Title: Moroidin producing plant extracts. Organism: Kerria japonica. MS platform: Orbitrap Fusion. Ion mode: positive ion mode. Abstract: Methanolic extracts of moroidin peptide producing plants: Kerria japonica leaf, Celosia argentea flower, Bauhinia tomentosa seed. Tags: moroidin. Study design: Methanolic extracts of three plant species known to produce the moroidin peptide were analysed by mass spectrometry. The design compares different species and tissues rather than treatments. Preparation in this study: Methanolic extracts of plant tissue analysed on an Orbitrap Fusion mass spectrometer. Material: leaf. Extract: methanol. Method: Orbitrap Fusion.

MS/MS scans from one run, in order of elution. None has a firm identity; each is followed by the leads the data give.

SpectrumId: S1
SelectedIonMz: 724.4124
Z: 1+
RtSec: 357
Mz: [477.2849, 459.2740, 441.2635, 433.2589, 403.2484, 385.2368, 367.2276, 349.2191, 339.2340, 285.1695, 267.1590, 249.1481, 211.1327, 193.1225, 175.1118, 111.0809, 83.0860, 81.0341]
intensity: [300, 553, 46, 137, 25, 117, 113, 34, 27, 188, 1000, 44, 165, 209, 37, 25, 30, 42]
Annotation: No confident formula. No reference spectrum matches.

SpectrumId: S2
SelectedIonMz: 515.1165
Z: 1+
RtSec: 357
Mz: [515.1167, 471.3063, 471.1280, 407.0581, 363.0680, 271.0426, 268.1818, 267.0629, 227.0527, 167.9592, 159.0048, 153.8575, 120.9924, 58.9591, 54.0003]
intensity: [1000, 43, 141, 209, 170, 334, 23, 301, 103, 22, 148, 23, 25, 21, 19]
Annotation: C23H24NaO12+; most likely C23H24O12 as [M+Na]+. No structure assigned. (p = 0.88).
Peaks:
- m/z 159.0048 C7H4NaO3+
- m/z 227.0527 C8H12NaO6+
- m/z 267.0629 C14H12NaO4+
- m/z 271.0426 C9H12NaO8+
- m/z 363.0680 C15H16NaO9+
- m/z 407.0581 C16H16NaO11+
- m/z 471.1280 C22H24NaO10+ (loss of CO2)
- m/z 515.1167 precursor
Structure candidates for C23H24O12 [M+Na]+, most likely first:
- O=C(O)CC(=O)OCC1OC(Oc2cccc(O)c2C(=O)OCc2ccccc2)C(O)C(O)C1O (in silico) (0.06)
- O=C(O)CC(=O)OCC1OC(Oc2ccc(C(=O)OCc3ccccc3)c(O)c2)C(O)C(O)C1O (in silico) (0.05)
- other (0.89)

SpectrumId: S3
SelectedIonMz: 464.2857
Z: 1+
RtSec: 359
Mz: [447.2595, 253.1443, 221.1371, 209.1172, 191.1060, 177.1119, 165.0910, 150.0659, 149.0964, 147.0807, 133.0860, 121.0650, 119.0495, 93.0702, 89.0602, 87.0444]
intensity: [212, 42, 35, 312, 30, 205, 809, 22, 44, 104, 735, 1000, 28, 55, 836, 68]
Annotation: [M+NH4]+ of C22H38O9; best candidate, uncertain: OCCOCCOCCOCCOCCOCCOCCOCCOc1ccccc1. Class: Phenol ethers. (p = 0.68).
Peaks:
- m/z 87.0444 C4H7O2+
- m/z 89.0602 C4H9O2+
- m/z 93.0702 C7H9+
- m/z 121.0650 C8H9O+
- m/z 133.0860 C6H13O3+
- m/z 147.0807 C10H11O+
- m/z 149.0964 C10H13O+
- m/z 165.0910 C10H13O2+
- m/z 177.1119 C8H17O4+
- m/z 209.1172 C12H17O3+
- m/z 253.1443 C14H21O4+
- m/z 447.2595 C22H39O9+ (loss of NH3)
Structure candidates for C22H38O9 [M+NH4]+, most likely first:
- OCCOCCOCCOCCOCCOCCOCCOCCOc1ccccc1 (0.68)
- other (0.32)

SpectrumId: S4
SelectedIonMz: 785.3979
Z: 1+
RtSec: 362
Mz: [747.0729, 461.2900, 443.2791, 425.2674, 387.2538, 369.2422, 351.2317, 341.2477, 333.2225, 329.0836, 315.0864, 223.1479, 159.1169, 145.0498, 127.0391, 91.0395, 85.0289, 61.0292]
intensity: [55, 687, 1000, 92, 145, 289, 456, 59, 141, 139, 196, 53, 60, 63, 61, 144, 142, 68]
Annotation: Tentative composition C39H61O16+. Class: Steroids and steroid derivatives. (p = 0.82).
Peaks:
- m/z 61.0292 C2H5O2+
- m/z 85.0289 C4H5O2+
- m/z 91.0395 C3H7O3+
- m/z 127.0391 C6H7O3+
- m/z 145.0498 C6H9O4+
- m/z 159.1169 C12H15+
- m/z 223.1479 C17H19+
- m/z 315.0864 C17H15O6+
- m/z 333.2225 C24H29O+
- m/z 341.2477 C23H33O2+
- m/z 351.2317 C24H31O2+
- m/z 369.2422 C24H33O3+
- m/z 387.2538 C24H35O4+
- m/z 443.2791 C27H39O5+
- m/z 461.2900 C27H41O6+

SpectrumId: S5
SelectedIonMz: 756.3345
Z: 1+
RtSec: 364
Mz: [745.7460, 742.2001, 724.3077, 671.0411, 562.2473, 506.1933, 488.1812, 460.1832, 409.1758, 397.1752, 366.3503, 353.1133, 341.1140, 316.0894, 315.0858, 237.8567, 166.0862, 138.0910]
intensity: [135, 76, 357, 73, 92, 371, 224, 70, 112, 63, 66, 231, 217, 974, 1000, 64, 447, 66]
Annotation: Precursor loses CH4O to 724.3077. Small ions: 138.0910 C8H12NO+. No confident formula. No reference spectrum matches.

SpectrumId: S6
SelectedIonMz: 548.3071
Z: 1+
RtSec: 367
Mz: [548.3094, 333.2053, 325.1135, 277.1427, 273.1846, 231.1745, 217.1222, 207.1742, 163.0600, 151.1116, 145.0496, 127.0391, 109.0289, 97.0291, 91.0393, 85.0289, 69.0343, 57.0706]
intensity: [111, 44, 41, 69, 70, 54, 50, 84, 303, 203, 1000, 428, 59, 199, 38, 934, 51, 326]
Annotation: Small ions: 163.0600 C6H11O5+, 151.1116 C10H15O+, 145.0496 C6H9O4+, 127.0391 C6H7O3+, 109.0289 C6H5O2+, 85.0289 C4H5O2+. No confident formula. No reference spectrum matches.

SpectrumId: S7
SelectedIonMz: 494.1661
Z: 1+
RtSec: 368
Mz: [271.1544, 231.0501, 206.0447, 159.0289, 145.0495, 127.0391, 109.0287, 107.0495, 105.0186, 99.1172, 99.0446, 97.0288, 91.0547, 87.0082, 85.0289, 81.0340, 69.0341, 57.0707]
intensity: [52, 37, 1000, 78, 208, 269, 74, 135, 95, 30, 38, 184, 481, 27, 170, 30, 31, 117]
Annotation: Tentative composition C23H28NO11+. (p = 0.59).
Peaks:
- m/z 57.0707 C4H9+
- m/z 85.0289 C4H5O2+
- m/z 91.0547 C7H7+
- m/z 97.0288 C5H5O2+
- m/z 105.0186 C3H5O4+
- m/z 107.0495 C7H7O+
- m/z 109.0287 C6H5O2+
- m/z 127.0391 C6H7O3+
- m/z 145.0495 C6H9O4+
- m/z 159.0289 C6H7O5+
- m/z 206.0447 C10H8NO4+
- m/z 271.1544 C14H23O5+

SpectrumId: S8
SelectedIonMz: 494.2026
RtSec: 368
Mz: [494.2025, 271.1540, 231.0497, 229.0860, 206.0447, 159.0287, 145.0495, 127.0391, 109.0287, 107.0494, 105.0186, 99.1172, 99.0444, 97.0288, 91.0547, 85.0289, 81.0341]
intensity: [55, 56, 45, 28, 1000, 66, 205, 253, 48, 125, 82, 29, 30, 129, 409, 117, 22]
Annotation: Ranked ion formulas (unconfirmed): C24H32NO10+ 0.59. The first would be C24H28O10 as [M+NH4]+. Under C24H32NO10+: peaks explained: 271.1540 C14H23O5+, 231.0497 C9H11O7+, 206.0447 C10H8NO4+, 159.0287 C6H7O5+, 145.0495 C6H9O4+, 127.0391 C6H7O3+, 109.0287 C6H5O2+, 107.0494 C7H7O+, 105.0186 C3H5O4+, 97.0288 C5H5O2+, 91.0547 C7H7+, 85.0289 C4H5O2+. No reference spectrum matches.

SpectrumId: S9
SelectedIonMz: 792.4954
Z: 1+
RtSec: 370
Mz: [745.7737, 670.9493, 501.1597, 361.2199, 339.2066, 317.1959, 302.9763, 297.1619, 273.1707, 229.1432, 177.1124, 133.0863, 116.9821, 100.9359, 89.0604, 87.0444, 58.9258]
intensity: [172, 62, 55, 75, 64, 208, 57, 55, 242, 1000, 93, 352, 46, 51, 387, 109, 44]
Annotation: C36H74NO17+; most likely C36H70O17 as [M+NH4]+. No structure assigned. (p = 0.77).
Peaks:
- m/z 87.0444 C4H7O2+
- m/z 89.0604 C4H9O2+
- m/z 116.9821 C3HO5+
- m/z 133.0863 C6H13O3+
- m/z 177.1124 C8H17O4+
- m/z 229.1432 C12H21O4+
- m/z 273.1707 C14H25O5+
- m/z 317.1959 C16H29O6+

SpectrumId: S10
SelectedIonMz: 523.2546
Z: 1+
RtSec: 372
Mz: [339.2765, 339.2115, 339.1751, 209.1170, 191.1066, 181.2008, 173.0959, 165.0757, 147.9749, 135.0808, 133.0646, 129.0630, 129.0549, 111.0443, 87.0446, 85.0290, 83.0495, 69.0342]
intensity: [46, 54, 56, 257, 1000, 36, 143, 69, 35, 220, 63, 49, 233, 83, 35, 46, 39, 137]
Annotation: Small ions: 173.0959 C12H13O+, 165.0757 C6H13O5+, 135.0808 C9H11O+, 133.0646 C9H9O+, 129.0549 C6H9O3+, 111.0443 C6H7O2+. Ranked ion formulas (unconfirmed): C27H39O10+ 0.36; C28H35N4O6+ 0.10. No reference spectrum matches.

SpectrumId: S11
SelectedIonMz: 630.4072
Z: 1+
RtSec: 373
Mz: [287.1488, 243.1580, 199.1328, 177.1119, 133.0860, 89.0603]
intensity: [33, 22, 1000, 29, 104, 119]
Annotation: Tentative composition C29H60NO13+. (p = 0.54).
Peaks:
- m/z 89.0603 C4H9O2+
- m/z 133.0860 C6H13O3+
- m/z 199.1328 C11H19O3+

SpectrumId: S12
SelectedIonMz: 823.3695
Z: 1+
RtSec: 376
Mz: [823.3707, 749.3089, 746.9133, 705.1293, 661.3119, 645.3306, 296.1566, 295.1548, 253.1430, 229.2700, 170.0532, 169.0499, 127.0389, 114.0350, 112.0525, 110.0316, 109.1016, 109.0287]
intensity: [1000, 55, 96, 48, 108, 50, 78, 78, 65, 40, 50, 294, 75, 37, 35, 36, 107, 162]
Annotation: C39H60NaO17+; most likely C39H60O17 as [M+Na]+. No structure assigned. Another ion of the same compound would help confirm this. (p = 0.81).
Peaks:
- m/z 109.0287 C6H5O2+
- m/z 109.1016 C8H13+
- m/z 127.0389 C6H7O3+
- m/z 169.0499 C8H9O4+
- m/z 253.1430 C14H21O4+
- m/z 295.1548 C16H23O5+
- m/z 296.1566 C23H20+•
- m/z 823.3707 precursor

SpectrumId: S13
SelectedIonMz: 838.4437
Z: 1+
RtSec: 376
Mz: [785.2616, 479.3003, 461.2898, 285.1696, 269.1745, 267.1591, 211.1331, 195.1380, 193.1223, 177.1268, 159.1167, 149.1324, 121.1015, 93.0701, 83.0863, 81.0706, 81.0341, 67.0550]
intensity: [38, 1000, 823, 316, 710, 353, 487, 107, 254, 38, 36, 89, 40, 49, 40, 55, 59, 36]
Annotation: Tentative composition C39H68NO18+. (p = 0.68).
Peaks:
- m/z 81.0341 C5H5O+
- m/z 81.0706 C6H9+
- m/z 83.0863 C6H11+
- m/z 93.0701 C7H9+
- m/z 149.1324 C11H17+
- m/z 193.1223 C12H17O2+
- m/z 195.1380 C12H19O2+
- m/z 211.1331 C12H19O3+
- m/z 267.1591 C15H23O4+
- m/z 269.1745 C15H25O4+
- m/z 285.1696 C15H25O5+
- m/z 461.2898 C27H41O6+
- m/z 479.3003 C27H43O7+

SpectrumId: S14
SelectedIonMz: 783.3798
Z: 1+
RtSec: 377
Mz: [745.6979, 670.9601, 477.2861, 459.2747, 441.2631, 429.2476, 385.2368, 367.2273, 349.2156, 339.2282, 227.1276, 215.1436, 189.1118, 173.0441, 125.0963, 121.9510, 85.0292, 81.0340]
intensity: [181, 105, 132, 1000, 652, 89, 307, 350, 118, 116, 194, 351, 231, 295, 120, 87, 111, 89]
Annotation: Tentative composition C39H59O16+. (p = 0.65).
Peaks:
- m/z 81.0340 C5H5O+
- m/z 85.0292 C4H5O2+
- m/z 125.0963 C8H13O+
- m/z 173.0441 C7H9O5+
- m/z 189.1118 C9H17O4+
- m/z 215.1436 C15H19O+
- m/z 227.1276 C12H19O4+
- m/z 349.2156 C24H29O2+
- m/z 367.2273 C24H31O3+
- m/z 385.2368 C24H33O4+
- m/z 429.2476 C22H37O8+
- m/z 441.2631 C27H37O5+
- m/z 459.2747 C27H39O6+
- m/z 477.2861 C27H41O7+

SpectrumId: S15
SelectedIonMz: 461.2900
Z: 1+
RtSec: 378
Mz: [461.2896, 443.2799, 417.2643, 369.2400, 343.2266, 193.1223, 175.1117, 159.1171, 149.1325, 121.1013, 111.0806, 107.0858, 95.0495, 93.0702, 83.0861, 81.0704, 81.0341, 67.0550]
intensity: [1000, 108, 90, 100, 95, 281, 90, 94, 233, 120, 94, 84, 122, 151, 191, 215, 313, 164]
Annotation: Tentative composition C27H41O6+. (p = 0.81).
Peaks:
- m/z 67.0550 C5H7+
- m/z 81.0341 C5H5O+
- m/z 81.0704 C6H9+
- m/z 83.0861 C6H11+
- m/z 93.0702 C7H9+
- m/z 95.0495 C6H7O+
- m/z 107.0858 C8H11+
- m/z 111.0806 C7H11O+
- m/z 121.1013 C9H13+
- m/z 149.1325 C11H17+
- m/z 159.1171 C12H15+
- m/z 175.1117 C12H15O+
- m/z 193.1223 C12H17O2+
- m/z 343.2266 C22H31O3+
- m/z 417.2643 C25H37O5+ (loss of C2H4O)
- m/z 443.2799 C27H39O5+ (loss of H2O)
- m/z 461.2896 precursor
